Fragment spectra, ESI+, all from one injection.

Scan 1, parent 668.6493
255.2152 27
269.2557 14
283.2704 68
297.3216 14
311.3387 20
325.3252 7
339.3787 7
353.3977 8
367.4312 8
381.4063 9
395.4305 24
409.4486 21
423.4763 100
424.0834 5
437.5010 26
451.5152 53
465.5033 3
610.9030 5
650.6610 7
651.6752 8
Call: The ion is C42H86NO4+. This scan alone may not settle the call. RT = 70.2 min

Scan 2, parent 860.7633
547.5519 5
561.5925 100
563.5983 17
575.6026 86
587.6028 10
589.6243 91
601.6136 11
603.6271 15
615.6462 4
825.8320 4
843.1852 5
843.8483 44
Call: C54H102NO6+; most likely C54H98O6 as [M+NH4]+. No structure assigned. Confidence 0.73. RT = 70.2 min.
Peak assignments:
m/z 561.5925 C39H77O+
m/z 589.6243 C41H81O+

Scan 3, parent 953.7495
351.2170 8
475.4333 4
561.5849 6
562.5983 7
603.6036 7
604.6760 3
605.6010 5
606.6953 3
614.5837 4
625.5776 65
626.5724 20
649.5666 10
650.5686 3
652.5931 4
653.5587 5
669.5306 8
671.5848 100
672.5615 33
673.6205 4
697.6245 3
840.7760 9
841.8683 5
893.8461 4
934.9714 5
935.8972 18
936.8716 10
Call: The ion is C61H102NaO6+. This scan alone may not settle the call. RT = 70.4 min

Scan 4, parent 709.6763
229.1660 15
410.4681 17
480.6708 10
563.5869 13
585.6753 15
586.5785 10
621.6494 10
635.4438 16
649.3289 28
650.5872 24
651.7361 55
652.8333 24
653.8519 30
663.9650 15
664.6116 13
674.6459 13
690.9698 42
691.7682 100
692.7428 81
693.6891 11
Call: Tentative composition C44H89N2O4+. Another ion of the same compound would help confirm this. RT = 70.4 min

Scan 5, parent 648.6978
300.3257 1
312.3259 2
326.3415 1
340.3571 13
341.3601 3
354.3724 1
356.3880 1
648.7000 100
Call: Tentatively N-docosyldocosanamide, CCCCCCCCCCCCCCCCCCCCCCNC(=O)CCCCCCCCCCCCCCCCCCCCC or a related isomer (C44H89NO, [M+H]+). Confidence 0.51. RT = 70.5 min.
Candidates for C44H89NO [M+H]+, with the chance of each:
N-docosyldocosanamide, CCCCCCCCCCCCCCCCCCCCCCNC(=O)CCCCCCCCCCCCCCCCCCCCC (0.51)
none of these (0.49)
Peak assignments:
m/z 300.3257 C19H42NO+
m/z 312.3259 C20H42NO+
m/z 326.3415 C21H44NO+
m/z 340.3571 C22H46NO+
m/z 354.3724 C23H48NO+
m/z 356.3880 C23H50NO+
m/z 648.7000 C44H90NO+ precursor

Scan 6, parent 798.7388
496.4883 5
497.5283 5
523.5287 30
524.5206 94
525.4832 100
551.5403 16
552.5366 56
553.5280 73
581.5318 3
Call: Tentative composition C49H98NO6+. What was isolated is the M+2 isotope of that ion. RT = 70.5 min

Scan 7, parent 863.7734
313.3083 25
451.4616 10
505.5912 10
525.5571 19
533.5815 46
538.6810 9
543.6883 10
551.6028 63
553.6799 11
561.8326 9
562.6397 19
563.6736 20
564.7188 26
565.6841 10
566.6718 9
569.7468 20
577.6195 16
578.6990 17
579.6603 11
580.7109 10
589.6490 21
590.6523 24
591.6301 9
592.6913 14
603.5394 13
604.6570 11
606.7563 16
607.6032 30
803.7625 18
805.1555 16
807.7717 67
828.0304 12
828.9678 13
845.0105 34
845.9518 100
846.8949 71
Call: Tentative composition C53H103N2O6+. Another ion of the same compound would help confirm this. RT = 70.5 min

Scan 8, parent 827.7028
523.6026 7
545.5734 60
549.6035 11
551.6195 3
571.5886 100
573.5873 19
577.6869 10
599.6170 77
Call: The ion is C51H96NaO6+. This scan alone may not settle the call. RT = 70.5 min

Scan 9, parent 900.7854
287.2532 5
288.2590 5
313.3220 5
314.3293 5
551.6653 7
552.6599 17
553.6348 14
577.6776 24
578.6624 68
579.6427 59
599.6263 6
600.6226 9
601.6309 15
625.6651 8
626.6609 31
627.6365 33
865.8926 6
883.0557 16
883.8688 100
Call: Tentative composition C57H104NO6+. What was isolated is the M+2 isotope of that ion. RT = 70.5 min

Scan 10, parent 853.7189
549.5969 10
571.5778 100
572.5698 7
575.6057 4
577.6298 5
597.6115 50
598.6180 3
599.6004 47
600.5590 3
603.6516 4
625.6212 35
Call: Tentative composition C53H98NaO6+. RT = 70.6 min.
Peak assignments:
m/z 549.5969 C38H77O+
m/z 625.6212 C42H82NaO+

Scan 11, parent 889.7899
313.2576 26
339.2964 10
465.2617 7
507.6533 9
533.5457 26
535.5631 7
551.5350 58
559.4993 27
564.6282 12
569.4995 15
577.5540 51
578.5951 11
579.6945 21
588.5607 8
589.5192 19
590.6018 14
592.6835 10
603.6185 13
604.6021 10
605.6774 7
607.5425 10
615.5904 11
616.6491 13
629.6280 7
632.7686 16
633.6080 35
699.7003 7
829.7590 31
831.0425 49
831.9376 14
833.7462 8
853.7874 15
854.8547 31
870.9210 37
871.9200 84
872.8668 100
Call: Tentative composition C55H105N2O6+. Another ion of the same compound would help confirm this. RT = 70.6 min

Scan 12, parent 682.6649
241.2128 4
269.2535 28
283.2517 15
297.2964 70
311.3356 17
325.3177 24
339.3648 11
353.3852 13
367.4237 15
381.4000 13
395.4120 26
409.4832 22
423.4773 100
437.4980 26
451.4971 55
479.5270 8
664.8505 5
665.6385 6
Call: Tentative composition C43H88NO4+. This scan alone may not settle the call. RT = 70.6 min

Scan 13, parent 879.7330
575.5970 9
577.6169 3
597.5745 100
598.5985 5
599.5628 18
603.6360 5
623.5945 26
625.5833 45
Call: The ion is C55H100NaO6+. This scan alone may not settle the call. RT = 70.7 min

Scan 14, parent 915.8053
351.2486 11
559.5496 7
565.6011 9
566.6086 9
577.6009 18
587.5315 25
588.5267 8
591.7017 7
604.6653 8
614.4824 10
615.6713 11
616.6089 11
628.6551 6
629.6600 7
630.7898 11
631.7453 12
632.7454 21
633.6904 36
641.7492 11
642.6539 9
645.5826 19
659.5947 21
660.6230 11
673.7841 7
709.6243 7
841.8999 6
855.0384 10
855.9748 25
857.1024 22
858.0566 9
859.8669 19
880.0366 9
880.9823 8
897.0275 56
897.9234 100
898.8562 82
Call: Tentative composition C57H107N2O6+. Another ion of the same compound would help confirm this. RT = 70.7 min

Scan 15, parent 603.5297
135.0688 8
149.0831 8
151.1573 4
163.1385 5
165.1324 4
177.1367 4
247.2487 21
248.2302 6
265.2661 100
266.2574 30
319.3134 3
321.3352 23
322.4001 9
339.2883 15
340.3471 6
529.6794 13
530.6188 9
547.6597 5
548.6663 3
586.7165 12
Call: Tentative composition C39H71O4+. RT = 70.7 min

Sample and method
Sample origin: Homo sapiens
MS platform: LTQ Orbitrap Velos
Study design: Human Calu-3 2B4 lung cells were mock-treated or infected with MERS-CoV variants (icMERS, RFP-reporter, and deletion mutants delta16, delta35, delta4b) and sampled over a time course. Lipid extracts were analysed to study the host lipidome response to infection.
Run details: treatment: icMERS-CoV infection; method: lipidomics, positive mode; time: 18 hours; material: Calu-3 2B4 cells
Title: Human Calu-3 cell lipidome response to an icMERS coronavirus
